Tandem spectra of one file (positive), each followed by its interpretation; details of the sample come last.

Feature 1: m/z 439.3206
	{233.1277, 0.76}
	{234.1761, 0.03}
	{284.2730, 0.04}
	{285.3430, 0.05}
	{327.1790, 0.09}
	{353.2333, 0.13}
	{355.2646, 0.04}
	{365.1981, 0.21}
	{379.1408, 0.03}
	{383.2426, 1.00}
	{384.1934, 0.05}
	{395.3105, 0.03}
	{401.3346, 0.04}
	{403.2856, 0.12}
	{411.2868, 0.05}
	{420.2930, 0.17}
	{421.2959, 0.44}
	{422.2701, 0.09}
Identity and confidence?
The ion is C29H43O3+. This scan alone may not settle the call. Some main peaks are unassigned, so the spectrum may be mixed. tR 1261 s.

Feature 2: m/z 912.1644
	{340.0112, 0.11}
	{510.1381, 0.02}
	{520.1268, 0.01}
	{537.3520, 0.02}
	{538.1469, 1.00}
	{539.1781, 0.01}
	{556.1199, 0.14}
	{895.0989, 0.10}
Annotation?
Likely 3-Hydroxy-3-methylglutaryl-CoA, CC(O)(CC(=O)O)CC(=O)SCCNC(=O)CCNC(=O)C(O)C(C)(C)COP(=O)(O)OP(=O)(O)OCC1OC(n2cnc3c(N)ncnc32)C(O)C1OP(=O)(O)O or a close isomer (C27H44N7O20P3S, [M+H]+). This scan alone may not settle the call. Confidence 0.76. tR 1198 s.
Possible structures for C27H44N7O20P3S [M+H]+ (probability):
3-Hydroxy-3-methylglutaryl-CoA, CC(O)(CC(=O)O)CC(=O)SCCNC(=O)CCNC(=O)C(O)C(C)(C)COP(=O)(O)OP(=O)(O)OCC1OC(n2cnc3c(N)ncnc32)C(O)C1OP(=O)(O)O: 0.35
3-Hydroxyadipyl-CoA, CC(C)(COP(=O)(O)OP(=O)(O)OCC1OC(n2cnc3c(N)ncnc32)C(O)C1OP(=O)(O)O)C(O)C(=O)NCCC(=O)NCCSC(=O)CC(O)CCC(=O)O: 0.07
2-hydroxyadipoyl-CoA, CC(C)(COP(=O)(O)OP(=O)(O)OCC1OC(n2cnc3c(N)ncnc32)C(O)C1OP(=O)(O)O)C(O)C(=O)NCCC(=O)NCCSC(=O)C(O)CCCC(=O)O: 0.03
other: 0.55

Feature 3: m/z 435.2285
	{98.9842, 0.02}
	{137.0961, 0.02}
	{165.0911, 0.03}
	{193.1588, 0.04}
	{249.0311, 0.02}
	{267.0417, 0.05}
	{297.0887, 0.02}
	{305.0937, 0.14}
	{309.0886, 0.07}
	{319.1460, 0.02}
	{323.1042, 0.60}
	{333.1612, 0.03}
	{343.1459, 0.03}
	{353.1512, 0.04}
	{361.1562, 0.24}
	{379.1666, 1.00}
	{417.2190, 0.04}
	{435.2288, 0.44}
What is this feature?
Mass differences fit C4H8 to 379.1666. Ranked ion formulas (unconfirmed): C24H36O5P+ (97% of fragment height). tR 1211 s.

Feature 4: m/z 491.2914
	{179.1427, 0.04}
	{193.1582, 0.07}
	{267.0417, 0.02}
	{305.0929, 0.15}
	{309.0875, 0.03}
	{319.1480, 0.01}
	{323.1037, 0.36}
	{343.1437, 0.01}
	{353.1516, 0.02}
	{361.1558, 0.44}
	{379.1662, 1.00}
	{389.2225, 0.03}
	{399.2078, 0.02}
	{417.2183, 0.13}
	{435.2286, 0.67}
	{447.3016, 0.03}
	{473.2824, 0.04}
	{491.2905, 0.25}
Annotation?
Likely formula C28H43O5P ([M+H]+, ion C28H44O5P+). Confidence 0.85. tR 1225 s.
Peaks:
193.1582 C13H21O+
305.0929 C16H18O4P+
323.1037 C16H20O5P+
361.1558 C20H26O4P+
379.1662 C20H28O5P+
417.2183 C24H34O4P+
435.2286 C24H36O5P+
491.2905 C28H44O5P+ precursor

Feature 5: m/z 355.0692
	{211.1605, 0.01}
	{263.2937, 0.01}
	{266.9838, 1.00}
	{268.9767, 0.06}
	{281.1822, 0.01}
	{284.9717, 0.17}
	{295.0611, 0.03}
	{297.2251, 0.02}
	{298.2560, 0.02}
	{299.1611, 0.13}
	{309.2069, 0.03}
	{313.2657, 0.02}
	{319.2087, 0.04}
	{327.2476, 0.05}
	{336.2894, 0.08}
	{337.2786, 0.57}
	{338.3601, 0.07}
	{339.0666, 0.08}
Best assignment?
Reads as inorganic or metal-containing ion. Confidence 0.80. tR 1191 s.

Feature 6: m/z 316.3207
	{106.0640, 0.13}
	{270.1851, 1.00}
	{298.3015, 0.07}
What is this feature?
The ion is C19H42NO2+. Some main peaks are unassigned, so the spectrum may be mixed. tR 1245 s.

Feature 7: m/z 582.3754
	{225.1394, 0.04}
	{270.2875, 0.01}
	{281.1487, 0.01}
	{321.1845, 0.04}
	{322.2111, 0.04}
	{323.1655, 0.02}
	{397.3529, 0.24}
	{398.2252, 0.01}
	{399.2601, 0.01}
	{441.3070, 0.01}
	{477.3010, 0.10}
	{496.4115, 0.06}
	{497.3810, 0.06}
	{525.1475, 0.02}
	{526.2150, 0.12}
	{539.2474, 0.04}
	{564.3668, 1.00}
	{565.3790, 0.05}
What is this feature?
Likely the lipid LPS 22:0 (C28H56NO9P, [M+H]+). This scan alone may not settle the call. Confidence 0.72. tR 1249 s.
Peaks:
477.3010 C27H44NO4P+•
564.3668 C28H55NO8P+

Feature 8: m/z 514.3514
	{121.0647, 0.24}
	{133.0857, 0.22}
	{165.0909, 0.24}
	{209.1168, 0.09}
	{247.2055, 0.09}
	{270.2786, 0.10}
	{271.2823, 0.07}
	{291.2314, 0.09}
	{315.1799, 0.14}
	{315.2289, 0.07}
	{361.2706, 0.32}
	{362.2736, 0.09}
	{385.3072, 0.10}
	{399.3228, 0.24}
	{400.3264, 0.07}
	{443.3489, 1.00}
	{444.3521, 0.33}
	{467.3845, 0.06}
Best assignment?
Likely formula C31H44O5 ([M+NH4]+, ion C31H48NO5+). tR 1238 s.

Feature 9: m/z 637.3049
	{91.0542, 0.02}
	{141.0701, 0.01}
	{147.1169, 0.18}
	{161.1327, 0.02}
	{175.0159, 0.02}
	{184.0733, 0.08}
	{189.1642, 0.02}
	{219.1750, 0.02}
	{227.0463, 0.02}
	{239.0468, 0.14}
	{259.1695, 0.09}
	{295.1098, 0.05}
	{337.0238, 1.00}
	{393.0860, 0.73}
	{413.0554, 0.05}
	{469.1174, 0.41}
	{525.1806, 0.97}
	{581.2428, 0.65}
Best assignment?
Likely formula C33H50O8P2 ([M+H]+, ion C33H51O8P2+). Confidence 0.75. tR 1199 s.
Possible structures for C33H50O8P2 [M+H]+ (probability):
CC(C)(C)c1ccc(OP2(=O)OCC3(CO2)COP(=O)(Oc2ccc(C(C)(C)C)cc2C(C)(C)C)OC3)c(C(C)(C)C)c1: 0.58
other: 0.42
Peaks:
147.1169 C11H15+
239.0468 C11H12O4P+
259.1695 C17H23O2+
295.1098 C15H20O4P+
337.0238 C11H15O8P2+
393.0860 C15H23O8P2+
413.0554 C17H19O8P2+
469.1174 C21H27O8P2+
525.1806 C25H35O8P2+
581.2428 C29H43O8P2+

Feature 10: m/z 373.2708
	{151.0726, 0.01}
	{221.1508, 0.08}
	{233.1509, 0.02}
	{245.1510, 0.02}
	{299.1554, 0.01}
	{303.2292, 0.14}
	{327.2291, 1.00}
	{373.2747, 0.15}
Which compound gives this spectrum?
Mass differences fit C2H6O to 327.2291. Ranked ion formulas (unconfirmed): C22H38NaO3+ (95% of fragment height). tR 1201 s.

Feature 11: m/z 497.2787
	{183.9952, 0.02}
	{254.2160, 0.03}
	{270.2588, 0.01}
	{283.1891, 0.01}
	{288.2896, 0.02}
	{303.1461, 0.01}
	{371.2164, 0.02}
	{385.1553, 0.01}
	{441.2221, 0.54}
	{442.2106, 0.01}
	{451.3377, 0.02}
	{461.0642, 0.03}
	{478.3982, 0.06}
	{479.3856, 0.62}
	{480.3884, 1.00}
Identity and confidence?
The ion is C28H43NaO4P+. This ion alone may not settle the call. Some main peaks are unassigned, so the spectrum may be mixed. tR 1241 s.

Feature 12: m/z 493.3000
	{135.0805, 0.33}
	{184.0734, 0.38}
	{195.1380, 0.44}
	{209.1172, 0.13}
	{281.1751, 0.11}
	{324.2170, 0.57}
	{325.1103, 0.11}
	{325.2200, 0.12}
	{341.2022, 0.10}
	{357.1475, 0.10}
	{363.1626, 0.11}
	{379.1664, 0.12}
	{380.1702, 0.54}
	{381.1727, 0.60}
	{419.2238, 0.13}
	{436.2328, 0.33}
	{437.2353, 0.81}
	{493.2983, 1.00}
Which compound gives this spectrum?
Small ions: 135.0805 C9H11O+. tR 1214 s.

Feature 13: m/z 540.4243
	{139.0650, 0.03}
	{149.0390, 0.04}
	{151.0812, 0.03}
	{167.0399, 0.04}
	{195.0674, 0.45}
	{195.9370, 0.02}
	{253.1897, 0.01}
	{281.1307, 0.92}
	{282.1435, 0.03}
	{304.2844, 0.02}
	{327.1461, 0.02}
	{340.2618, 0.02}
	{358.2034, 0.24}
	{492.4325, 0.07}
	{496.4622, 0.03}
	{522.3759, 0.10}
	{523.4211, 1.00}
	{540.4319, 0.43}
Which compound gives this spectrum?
Tentative composition C31H58NO6+. This scan alone may not settle the call. tR 1225 s.

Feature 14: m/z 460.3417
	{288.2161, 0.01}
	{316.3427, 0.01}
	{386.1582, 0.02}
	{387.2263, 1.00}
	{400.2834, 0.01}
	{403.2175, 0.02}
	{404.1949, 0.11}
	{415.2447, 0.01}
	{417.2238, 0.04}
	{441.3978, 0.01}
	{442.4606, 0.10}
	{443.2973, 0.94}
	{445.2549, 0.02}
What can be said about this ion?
The ion is C28H46NO4+. This scan alone may not settle the call. Some main peaks are unassigned, so the spectrum may be mixed. tR 1266 s.

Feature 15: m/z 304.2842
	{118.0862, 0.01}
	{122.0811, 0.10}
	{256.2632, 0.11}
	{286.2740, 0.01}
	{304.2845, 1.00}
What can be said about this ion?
[M+H]+ of C17H37NO3; a weak lead is N,N-bis(2-hydroxyethyl)tridecan-1-amine oxide, CCCCCCCCCCCCC[N+]([O-])(CCO)CCO or something close to it. Confidence 0.52. tR 1215 s.
Possible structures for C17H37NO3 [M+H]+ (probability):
N,N-bis(2-hydroxyethyl)tridecan-1-amine oxide, CCCCCCCCCCCCC[N+]([O-])(CCO)CCO: 0.39
other: 0.61
Peaks:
118.0862 C5H12NO2+
122.0811 C4H12NO3+
256.2632 C16H34NO+
286.2740 C17H36NO2+
304.2845 C17H38NO3+ precursor

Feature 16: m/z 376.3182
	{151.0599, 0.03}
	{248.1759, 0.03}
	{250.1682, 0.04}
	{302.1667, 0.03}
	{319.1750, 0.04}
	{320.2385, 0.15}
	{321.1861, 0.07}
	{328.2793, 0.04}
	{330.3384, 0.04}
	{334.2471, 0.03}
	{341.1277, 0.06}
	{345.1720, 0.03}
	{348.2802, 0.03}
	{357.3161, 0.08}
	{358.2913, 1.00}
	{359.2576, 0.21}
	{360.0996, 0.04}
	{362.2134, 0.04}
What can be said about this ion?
Tentative composition C22H43NNaO2+. This ion alone may not settle the call. Some main peaks are unassigned, so the spectrum may be mixed. tR 1268 s.

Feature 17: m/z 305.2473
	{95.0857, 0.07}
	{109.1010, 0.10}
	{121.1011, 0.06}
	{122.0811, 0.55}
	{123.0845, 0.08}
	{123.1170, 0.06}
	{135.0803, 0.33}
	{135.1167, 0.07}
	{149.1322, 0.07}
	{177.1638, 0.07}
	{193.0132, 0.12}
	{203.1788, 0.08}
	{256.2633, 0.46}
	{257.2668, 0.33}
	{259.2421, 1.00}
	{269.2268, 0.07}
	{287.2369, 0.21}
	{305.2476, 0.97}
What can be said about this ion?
Likely formula C20H32O2 ([M+H]+, ion C20H33O2+). Confidence 0.89. tR 1272 s.
Possible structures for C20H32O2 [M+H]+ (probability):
8(14)-Abietenic acid, CC(C)C1C=C2CCC3C(C)(C(=O)O)CCCC3(C)C2CC1: 0.30
other: 0.70
Peaks:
95.0857 C7H11+
109.1010 C8H13+
121.1011 C9H13+
123.1170 C9H15+
135.0803 C9H11O+
135.1167 C10H15+
149.1322 C11H17+
177.1638 C13H21+
203.1788 C15H23+
259.2421 C19H31+
269.2268 C20H29+
287.2369 C20H31O+
305.2476 C20H33O2+ precursor

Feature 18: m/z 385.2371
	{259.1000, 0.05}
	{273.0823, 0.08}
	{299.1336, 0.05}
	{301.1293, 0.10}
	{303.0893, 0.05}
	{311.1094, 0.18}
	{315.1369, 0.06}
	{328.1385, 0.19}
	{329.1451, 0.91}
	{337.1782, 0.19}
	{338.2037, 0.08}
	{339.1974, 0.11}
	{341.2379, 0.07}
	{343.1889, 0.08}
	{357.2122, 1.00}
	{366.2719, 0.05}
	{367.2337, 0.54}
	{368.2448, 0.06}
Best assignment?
Tentative composition C24H33O4+. This scan alone may not settle the call. Some main peaks are unassigned, so the spectrum may be mixed. tR 1206 s.

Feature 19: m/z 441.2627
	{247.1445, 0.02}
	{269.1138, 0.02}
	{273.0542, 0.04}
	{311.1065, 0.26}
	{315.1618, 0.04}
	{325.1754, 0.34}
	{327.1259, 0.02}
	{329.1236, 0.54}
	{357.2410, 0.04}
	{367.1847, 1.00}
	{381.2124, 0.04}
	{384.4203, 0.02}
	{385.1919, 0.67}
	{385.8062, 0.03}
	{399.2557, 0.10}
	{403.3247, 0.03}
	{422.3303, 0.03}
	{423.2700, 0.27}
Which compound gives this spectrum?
The ion is C27H37O5+. This scan alone may not settle the call. Some main peaks are unassigned, so the spectrum may be mixed. tR 1221 s.

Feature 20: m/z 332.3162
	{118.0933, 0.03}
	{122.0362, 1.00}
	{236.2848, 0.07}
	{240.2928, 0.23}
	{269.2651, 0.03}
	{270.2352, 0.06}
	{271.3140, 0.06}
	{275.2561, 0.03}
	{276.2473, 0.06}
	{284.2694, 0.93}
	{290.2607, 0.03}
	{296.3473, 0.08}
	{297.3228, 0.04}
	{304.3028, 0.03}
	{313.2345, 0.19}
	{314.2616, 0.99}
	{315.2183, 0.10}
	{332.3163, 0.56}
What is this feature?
Tentative composition C19H42NO3+. This scan alone may not settle the call. tR 1230 s.

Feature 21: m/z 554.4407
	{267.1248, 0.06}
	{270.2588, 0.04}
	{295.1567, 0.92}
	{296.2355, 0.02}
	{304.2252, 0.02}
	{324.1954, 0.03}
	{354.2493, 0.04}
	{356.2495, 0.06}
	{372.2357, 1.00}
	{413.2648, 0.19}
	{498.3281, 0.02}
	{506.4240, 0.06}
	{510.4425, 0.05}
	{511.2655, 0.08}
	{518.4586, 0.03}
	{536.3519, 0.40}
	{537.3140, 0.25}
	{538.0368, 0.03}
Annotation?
The ion is C32H60NO6+. This scan alone may not settle the call. tR 1247 s.

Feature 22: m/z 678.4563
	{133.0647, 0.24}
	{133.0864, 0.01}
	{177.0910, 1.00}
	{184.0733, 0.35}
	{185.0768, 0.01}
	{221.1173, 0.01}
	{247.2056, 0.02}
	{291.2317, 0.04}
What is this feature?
Ranked ion formulas (unconfirmed): C38H64NO9+ (96% of fragment height). The first would be C38H63NO9 as [M+H]+. If C38H64NO9+: fragment formulas: 177.0910 C11H13O2+, 133.0647 C9H9O+. tR 1253 s.

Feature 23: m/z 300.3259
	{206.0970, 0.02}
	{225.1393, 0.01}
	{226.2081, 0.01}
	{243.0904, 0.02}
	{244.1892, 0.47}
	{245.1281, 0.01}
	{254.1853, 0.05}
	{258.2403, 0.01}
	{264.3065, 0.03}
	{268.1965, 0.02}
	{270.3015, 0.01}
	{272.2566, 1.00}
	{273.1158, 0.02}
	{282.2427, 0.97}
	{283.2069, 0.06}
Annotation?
The ion is C19H42NO+. This scan alone may not settle the call. Some main peaks are unassigned, so the spectrum may be mixed. tR 1207 s.

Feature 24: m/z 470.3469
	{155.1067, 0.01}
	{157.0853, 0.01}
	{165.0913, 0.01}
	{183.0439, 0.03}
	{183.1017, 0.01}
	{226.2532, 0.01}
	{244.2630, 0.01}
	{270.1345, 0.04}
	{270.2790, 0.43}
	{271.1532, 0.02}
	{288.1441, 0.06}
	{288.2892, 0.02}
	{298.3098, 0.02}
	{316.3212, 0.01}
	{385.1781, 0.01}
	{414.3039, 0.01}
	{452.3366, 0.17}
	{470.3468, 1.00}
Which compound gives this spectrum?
Tentative composition C26H48NO6+. This scan alone may not settle the call. Confidence 0.81. tR 1256 s.
Peaks:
183.0439 C12H7O2+
270.1345 C13H20NO5+
270.2790 C17H36NO+
271.1532 C14H23O5+
288.1441 C13H22NO6+
288.2892 C17H38NO2+
452.3366 C26H46NO5+
470.3468 C26H48NO6+ precursor

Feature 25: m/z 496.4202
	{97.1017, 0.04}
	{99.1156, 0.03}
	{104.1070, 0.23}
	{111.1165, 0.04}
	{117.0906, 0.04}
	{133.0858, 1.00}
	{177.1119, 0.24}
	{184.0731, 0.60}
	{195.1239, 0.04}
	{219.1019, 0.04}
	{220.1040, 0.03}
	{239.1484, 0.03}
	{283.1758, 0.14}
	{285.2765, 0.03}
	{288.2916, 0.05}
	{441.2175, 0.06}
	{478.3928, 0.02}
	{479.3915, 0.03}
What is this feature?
Small ions: 133.0858 C6H13O3+, 104.1070 C5H14NO+. Often a marker: 133.0858 (polyethylene glycol unit), 104.1070 (choline); isomers are possible. tR 1247 s.

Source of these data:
Organism or sample type: Homo sapiens
Instrument: LTQ Orbitrap Velos
Preparation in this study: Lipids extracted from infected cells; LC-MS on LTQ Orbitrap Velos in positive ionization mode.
Time: 48 h post-infection
Strain: 2B4
Treatment: icSARS-CoV delta ORF6 mutant infection
Method: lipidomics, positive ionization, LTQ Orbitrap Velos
Material: cells
Dose: MOI 5
Data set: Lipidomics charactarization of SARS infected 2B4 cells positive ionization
Keywords: proteomics
Accession: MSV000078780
